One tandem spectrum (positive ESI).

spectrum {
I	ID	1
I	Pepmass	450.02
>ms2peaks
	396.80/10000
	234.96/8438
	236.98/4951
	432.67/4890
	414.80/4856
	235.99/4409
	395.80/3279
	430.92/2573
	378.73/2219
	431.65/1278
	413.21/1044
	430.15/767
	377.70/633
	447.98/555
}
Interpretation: Reads as inorganic or metal-containing ion. Estimated probability 0.65. RT 2674 s.

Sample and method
Species: Natronocalculus amylovorans
Mass spectrometer: LTQ XL
Setting: hypersaline lake isolate
Material: archaeal biomass lipid extract
Study: Lipidome of archaea From Hypersaline Lakes2
Tags: amylolytic natronoarchaea, sulfur-respiring haloarchaea, hypersaline lakes, lipids, archaea
